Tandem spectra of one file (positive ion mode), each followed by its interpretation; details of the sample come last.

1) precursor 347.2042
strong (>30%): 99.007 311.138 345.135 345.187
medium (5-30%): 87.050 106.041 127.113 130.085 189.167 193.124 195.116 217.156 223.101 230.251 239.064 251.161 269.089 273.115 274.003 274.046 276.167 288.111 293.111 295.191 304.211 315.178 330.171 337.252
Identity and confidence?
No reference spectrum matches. No confident formula. Neutral losses: CH4O to 315.178. Low-mass fragments fit 127.113 C8H15O+. tR 46 s.

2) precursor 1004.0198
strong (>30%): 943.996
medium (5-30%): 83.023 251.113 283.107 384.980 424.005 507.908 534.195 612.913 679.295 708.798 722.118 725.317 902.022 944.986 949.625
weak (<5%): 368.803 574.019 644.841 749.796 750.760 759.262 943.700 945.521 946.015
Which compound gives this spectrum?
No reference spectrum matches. No confident formula. Neutral losses: C2H4O2 to 943.996. Low-mass fragments fit 83.023 C3H3N2O+. tR 55 s.

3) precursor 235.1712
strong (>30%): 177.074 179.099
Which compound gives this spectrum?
Best ion formula, uncertain: C15H23O2+. This scan alone may not settle the call. tR 102 s.

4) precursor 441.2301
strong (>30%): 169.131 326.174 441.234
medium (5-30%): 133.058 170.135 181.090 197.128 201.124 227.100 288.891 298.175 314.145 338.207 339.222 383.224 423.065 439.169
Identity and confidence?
Ion C20H33N4O7+, likely [M+H]+ of C20H32N4O7; structure open. This scan alone may not settle the call. Estimated probability 0.87. tR 111 s.
Peak formulas, by exact mass: 169.131: C9H17N2O+; 197.128: C10H17N2O2+; 201.124: C9H17N2O3+; 298.175: C14H24N3O4+; 338.207: C17H28N3O4+; 383.224: C18H31N4O5+; 441.234: precursor

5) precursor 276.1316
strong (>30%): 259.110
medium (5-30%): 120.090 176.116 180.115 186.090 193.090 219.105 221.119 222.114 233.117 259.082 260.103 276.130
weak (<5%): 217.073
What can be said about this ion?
Ion formula C14H18N3O3+; adduct and structure open. This scan alone may not settle the call. tR 111 s.

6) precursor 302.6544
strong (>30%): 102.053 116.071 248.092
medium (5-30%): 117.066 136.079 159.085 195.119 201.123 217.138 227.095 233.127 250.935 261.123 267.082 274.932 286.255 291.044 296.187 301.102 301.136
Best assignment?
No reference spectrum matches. No confident formula. Low-mass fragments fit 102.053 C4H8NO2+. tR 149 s.

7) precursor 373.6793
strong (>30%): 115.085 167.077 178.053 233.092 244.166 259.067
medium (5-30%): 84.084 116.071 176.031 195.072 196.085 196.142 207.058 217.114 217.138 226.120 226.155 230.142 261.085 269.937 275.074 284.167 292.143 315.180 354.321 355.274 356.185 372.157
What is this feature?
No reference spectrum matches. No confident formula. Low-mass fragments fit 116.071 C5H10NO2+, 115.085 C5H11N2O+. tR 150 s.

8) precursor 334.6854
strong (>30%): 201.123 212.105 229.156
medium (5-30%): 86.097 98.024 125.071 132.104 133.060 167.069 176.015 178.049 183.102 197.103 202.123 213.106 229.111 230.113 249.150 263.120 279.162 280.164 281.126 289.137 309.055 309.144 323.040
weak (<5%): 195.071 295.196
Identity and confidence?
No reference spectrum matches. No confident formula. Low-mass fragments fit 98.024 C4H4NO2+, 86.097 C5H12N+. tR 174 s.

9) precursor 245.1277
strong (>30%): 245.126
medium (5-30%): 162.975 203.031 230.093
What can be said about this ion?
Best ion formula, uncertain: C14H17N2O2+. tR 202 s.

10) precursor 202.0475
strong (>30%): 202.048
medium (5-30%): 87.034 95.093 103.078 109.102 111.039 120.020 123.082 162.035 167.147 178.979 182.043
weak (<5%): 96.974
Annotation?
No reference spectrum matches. No confident formula. Neutral losses: HF to 182.043. tR 241 s.

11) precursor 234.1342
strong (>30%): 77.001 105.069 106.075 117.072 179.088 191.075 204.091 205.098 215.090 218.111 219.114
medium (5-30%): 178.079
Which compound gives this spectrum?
Best ion formula, uncertain: C18H17+. The selected precursor is its M+1 isotope peak. tR 246 s.

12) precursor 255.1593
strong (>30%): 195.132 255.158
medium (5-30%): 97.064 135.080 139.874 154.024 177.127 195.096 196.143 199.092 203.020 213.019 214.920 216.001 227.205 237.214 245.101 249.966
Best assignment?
Ion formula C14H23O4+; adduct and structure open. This scan alone may not settle the call. tR 271 s.

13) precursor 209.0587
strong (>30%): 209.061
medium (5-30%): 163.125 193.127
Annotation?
Ion formula C14H9O2+; adduct and structure open. May be an in-source fragment. tR 290 s.

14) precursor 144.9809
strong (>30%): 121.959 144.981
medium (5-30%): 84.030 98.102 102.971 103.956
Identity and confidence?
Best ion formula, uncertain: C2H7ClO3P+. tR 326 s.

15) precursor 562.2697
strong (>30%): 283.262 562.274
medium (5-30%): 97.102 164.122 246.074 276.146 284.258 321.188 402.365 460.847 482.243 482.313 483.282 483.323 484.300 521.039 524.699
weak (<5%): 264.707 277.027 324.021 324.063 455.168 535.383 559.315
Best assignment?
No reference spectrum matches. No confident formula. Neutral losses: SO3 to 482.313. Low-mass fragments fit 97.102 C7H13+. tR 371 s.

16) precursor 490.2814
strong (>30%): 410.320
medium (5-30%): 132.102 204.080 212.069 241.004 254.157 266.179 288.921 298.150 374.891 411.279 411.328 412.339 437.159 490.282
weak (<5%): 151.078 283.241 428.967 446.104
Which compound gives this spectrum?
Best ion formula, uncertain: C22H45NNaO7S+. Another ion of the same compound would help confirm this. Estimated probability 0.74. tR 378 s.
Peak formulas, by exact mass: 132.102: C6H14NO2+; 266.179: C12H28NO3S+; 410.320: C22H45NNaO4+; 411.279: C20H43O6S+; 490.282: precursor

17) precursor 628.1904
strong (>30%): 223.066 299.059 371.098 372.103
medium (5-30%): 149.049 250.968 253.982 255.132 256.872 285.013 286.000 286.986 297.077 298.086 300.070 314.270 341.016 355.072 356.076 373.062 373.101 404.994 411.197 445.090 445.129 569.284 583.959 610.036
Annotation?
Best ion formula, uncertain: C27H34NO16+. Another ion of the same compound would help confirm this. Estimated probability 0.64. tR 494 s.
Peak formulas, by exact mass: 286.986: C6H7O13+; 298.086: C20H12NO2+; 299.059: C9H15O11+; 300.070: C12H14NO8+; 355.072: C8H19O15+; 356.076: C18H14NO7+; 373.062: C11H17O14+; 404.994: C13H9O15+; 411.197: C21H31O8+

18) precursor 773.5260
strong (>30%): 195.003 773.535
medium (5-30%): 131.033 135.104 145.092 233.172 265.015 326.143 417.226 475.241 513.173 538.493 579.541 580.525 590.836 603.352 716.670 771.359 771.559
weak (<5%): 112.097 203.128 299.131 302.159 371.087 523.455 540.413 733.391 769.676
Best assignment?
Best ion formula, uncertain: C40H79NaO10P+. tR 517 s.
Peak formulas, by exact mass: 131.033: C5H7O4+; 203.128: C10H19O4+; 233.172: C12H25O4+; 475.241: C21H41NaO8P+; 773.535: precursor

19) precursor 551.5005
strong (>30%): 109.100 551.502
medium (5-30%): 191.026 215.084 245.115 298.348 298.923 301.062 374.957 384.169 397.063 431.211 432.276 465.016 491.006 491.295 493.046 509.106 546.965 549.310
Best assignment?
Best ion formula, uncertain: C35H67O4+. This scan alone may not settle the call. tR 592 s.

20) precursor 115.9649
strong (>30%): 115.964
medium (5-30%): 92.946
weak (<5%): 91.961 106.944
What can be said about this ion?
Reads as inorganic or metal-containing ion. This scan alone may not settle the call. Estimated probability 0.76. tR 597 s.

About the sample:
Organism or sample type: Staphylococcus aureus
MS platform: maXis
Study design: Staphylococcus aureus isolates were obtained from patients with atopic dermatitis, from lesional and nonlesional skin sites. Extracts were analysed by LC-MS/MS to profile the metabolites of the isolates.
Material: bacterial isolate extract
Clinical group: atopic dermatitis
Extract: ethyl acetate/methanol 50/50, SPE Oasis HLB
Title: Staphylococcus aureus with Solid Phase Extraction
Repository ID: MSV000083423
